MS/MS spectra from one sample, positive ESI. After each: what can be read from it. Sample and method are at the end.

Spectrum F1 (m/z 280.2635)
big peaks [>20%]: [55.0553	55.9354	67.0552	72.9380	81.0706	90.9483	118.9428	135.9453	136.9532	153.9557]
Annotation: Fragments with one fitting formula: 81.0706 C6H9+. RT = 1.1 min

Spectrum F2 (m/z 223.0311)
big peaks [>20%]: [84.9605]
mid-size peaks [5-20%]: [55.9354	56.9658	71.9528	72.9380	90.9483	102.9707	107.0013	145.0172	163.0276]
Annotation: Likely inorganic or metal-containing ion. Estimated probability 0.80. RT = 1.3 min

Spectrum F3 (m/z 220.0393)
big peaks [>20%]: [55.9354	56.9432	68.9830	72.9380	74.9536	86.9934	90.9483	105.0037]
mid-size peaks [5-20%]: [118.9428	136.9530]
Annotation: Likely inorganic or metal-containing ion. Estimated probability 0.80. RT = 1.1 min

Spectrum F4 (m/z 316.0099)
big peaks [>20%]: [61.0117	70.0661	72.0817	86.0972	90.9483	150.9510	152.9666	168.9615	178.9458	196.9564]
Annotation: Fragments with one fitting formula: 86.0972 C5H12N+, 72.0817 C4H10N+, 70.0661 C4H8N+. Possible markers: 86.0972 (leucine or isoleucine immonium), 70.0661 (proline immonium). Formula candidates: C6H17KNO7P2+ 0.19. RT = 1.2 min

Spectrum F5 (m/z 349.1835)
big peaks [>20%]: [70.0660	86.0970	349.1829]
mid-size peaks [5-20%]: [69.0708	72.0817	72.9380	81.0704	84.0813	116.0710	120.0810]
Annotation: Fragments with one fitting formula: 120.0810 C8H10N+, 86.0970 C5H12N+, 72.0817 C4H10N+, 70.0660 C4H8N+, 69.0708 C5H9+. Possible markers: 120.0810 (phenylalanine immonium), 86.0970 (leucine or isoleucine immonium), 70.0660 (proline immonium). RT = 1.0 min

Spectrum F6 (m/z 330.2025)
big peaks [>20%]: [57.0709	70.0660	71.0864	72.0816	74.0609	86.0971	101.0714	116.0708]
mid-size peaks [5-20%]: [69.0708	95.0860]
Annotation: Ion formula probably C15H28N3O5+. This spectrum alone may not be enough to confirm it. Estimated probability 0.62. RT = 1.1 min

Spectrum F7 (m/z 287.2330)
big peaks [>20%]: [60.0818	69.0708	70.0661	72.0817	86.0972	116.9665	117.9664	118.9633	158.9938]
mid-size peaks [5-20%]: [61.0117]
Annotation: Ion formula probably C15H31N2O3+. Class: Carboxylic acids and derivatives. This scan alone may not settle the call. Estimated probability 0.77. RT = 1.1 min

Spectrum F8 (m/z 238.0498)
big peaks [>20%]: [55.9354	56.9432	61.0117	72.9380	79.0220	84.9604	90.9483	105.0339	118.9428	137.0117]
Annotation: Likely inorganic or metal-containing ion. Estimated probability 0.80. RT = 1.2 min

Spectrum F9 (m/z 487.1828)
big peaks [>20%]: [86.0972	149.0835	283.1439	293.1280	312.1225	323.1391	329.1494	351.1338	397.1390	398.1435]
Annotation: Peaks explained: 397.1390 C16H21N4O8+, 86.0972 C5H12N+. Ion formula probably C23H27N4O8+. Estimated probability 0.56. RT = 1.2 min.
Structure candidates for C23H26N4O8 [M+H]+, most likely first: 0.31 COc1ccc2cc1Oc1cccc(c1)CC(C(=O)O)NC(=O)C(C(O)C(N)=O)NC(=O)C(N)C2 | 0.18 COc1ccc2cc1Oc1ccc(cc1)CC(C(=O)O)NC(=O)C(C(O)C(N)=O)NC(=O)C(N)C2 | 0.51 not listed

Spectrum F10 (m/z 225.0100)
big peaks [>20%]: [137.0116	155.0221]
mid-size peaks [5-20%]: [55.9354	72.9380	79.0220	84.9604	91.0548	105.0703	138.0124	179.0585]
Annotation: Ion formula probably C7H10KN2O2S+. Estimated probability 0.87. RT = 1.0 min

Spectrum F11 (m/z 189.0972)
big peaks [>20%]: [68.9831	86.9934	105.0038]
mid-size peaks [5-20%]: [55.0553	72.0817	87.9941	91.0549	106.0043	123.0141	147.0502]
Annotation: Neutral losses: C3H6 to 147.0502. RT = 1.2 min

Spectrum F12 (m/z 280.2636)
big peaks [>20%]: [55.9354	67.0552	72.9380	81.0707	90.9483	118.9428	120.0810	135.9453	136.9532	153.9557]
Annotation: Fragments with one fitting formula: 81.0707 C6H9+. RT = 1.2 min

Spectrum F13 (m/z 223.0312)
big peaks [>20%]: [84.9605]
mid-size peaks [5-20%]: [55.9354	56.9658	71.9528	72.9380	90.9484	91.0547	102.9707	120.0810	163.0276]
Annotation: Likely inorganic or metal-containing ion. Estimated probability 0.80. RT = 1.1 min

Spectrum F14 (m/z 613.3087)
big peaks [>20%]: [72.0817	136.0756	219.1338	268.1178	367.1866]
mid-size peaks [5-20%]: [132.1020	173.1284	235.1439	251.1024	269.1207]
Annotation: Fragments with one fitting formula: 72.0817 C4H10N+. RT = 1.1 min

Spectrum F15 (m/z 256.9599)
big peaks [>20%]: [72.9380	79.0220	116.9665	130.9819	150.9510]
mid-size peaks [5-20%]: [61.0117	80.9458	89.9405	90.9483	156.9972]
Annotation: Likely inorganic or metal-containing ion. Estimated probability 0.80. RT = 1.2 min

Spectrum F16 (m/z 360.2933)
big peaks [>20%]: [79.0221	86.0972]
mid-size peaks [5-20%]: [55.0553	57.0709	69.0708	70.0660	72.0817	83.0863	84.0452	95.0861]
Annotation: Fragments with one fitting formula: 86.0972 C5H12N+, 83.0863 C6H11+, 72.0817 C4H10N+, 70.0660 C4H8N+, 69.0708 C5H9+. Possible markers: 86.0972 (leucine or isoleucine immonium). RT = 1.1 min

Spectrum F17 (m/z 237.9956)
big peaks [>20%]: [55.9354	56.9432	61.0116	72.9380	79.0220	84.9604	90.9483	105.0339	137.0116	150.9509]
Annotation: Likely inorganic or metal-containing ion. Estimated probability 0.80. RT = 1.1 min

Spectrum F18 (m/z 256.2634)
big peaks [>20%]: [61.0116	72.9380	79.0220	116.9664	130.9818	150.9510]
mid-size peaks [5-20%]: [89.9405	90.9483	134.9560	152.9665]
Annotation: Unknown. RT = 1.1 min

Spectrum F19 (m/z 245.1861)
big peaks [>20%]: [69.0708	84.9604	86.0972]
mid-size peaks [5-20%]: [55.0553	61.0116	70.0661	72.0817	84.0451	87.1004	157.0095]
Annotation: Assigned ions: 86.0972 C5H12N+, 69.0708 C5H9+. Ion C12H25N2O3+, likely [M+H]+ of C12H24N2O3; structure open. Class: Carboxylic acids and derivatives. Estimated probability 0.89. RT = 1.2 min

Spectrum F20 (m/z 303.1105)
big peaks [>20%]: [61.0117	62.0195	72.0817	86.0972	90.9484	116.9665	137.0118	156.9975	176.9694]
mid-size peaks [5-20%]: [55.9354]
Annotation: Fragments with one fitting formula: 86.0972 C5H12N+, 72.0817 C4H10N+. Possible markers: 86.0972 (leucine or isoleucine immonium). RT = 1.2 min

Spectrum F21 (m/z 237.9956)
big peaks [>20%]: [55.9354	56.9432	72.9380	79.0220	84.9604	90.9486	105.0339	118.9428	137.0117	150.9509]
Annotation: Likely inorganic or metal-containing ion. Estimated probability 0.80. RT = 1.2 min

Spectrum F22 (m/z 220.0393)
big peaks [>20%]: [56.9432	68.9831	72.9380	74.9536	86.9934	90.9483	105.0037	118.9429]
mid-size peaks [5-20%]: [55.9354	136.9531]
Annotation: Likely inorganic or metal-containing ion. Estimated probability 0.80. RT = 1.2 min

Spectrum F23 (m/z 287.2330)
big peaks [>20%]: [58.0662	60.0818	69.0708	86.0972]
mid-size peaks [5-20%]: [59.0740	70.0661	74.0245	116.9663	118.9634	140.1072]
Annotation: Fragments: 86.0972 C5H12N+, 69.0708 C5H9+, 60.0818 C3H10N+. Ion formula probably C15H31N2O3+. Class: Carboxylic acids and derivatives. Estimated probability 0.79. RT = 1.3 min

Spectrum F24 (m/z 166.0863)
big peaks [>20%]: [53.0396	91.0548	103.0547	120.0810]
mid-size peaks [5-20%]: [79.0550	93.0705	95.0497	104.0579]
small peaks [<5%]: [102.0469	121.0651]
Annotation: Neutral losses: CH2O2 to 120.0810, C2H5NO2 to 91.0548. Assigned ions: 120.0810 C8H10N+, 103.0547 C8H7+, 91.0548 C7H7+, 53.0396 C4H5+. [M+H]+ of C9H11NO2; best candidate, uncertain: Phenylalanine, NC(Cc1ccccc1)C(=O)O. Estimated probability 0.66. RT = 1.1 min.
Structure candidates for C9H11NO2 [M+H]+, most likely first: 0.66 Phenylalanine, NC(Cc1ccccc1)C(=O)O | 0.34 not listed

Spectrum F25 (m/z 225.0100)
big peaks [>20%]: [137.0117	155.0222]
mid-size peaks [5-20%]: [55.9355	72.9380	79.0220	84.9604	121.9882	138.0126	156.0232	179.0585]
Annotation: Fragments: 155.0222 C4H8KN2O2+, 137.0117 C4H6KN2O+, 79.0220 C2H7OS+. Ion formula probably C7H10KN2O2S+. Estimated probability 0.87. RT = 1.2 min

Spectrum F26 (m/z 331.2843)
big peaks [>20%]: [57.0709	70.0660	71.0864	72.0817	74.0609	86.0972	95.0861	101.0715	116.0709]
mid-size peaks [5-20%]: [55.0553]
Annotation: Fragments with one fitting formula: 116.0709 C5H10NO2+, 86.0972 C5H12N+, 74.0609 C3H8NO+, 72.0817 C4H10N+, 70.0660 C4H8N+. Possible markers: 86.0972 (leucine or isoleucine immonium), 70.0660 (proline immonium). RT = 1.3 min

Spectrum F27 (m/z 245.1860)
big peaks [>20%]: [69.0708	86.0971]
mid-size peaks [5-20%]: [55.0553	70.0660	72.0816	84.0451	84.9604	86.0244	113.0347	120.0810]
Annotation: Ion formula probably C12H25N2O3+. Class: Carboxylic acids and derivatives. Estimated probability 0.88. RT = 1.0 min.
Structure candidates for C12H24N2O3 [M+H]+, most likely first: 0.06 H-Leu-Ile-OH, CCC(C)C(NC(=O)C(N)CC(C)C)C(=O)O | 0.04 Isoleucylisoleucine, CCC(C)C(N)C(=O)NC(C(=O)O)C(C)CC | 0.03 H-Ile-Leu-OH, CCC(C)C(N)C(=O)NC(CC(C)C)C(=O)O | 0.87 not listed

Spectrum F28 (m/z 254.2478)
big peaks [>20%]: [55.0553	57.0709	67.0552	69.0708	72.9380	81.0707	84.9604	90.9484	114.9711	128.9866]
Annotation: Fragment formulas: 69.0708 C5H9+, 57.0709 C4H9+, 55.0553 C4H7+. Ion formula probably C16H32NO+. Some main peaks are unassigned, so the spectrum may be mixed. RT = 1.3 min

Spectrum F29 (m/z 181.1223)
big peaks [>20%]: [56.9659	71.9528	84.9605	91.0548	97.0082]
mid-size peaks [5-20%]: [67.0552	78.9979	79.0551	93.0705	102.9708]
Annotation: Ion formula probably C11H17O2+. This spectrum alone may not be enough to confirm it. Some main peaks are unassigned, so the spectrum may be mixed. RT = 1.3 min

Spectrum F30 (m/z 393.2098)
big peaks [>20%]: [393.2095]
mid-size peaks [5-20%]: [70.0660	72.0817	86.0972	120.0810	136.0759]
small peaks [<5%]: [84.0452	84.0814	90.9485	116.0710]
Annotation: Fragments with one fitting formula: 120.0810 C8H10N+, 116.0710 C5H10NO2+, 86.0972 C5H12N+, 84.0452 C4H6NO+, 70.0660 C4H8N+. Possible markers: 120.0810 (phenylalanine immonium), 86.0972 (leucine or isoleucine immonium), 84.0452 (glutamate or glutamine fragment). RT = 1.1 min

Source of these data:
Sample origin: Desmonostoc muscorum
Acquired on: Q Exactive Focus
Preparation in this study: SPE fractionation with n-hexane, ethyl acetate and methanol; analysed on a Q Exactive Focus.
Sample: strain: LEGE 12446; material: cyanobacterial biomass extract; method: Q Exactive Focus
Data set: Desmonostoc muscorum LEGE 12446
Tags: Cyanobacteria, Natural Products
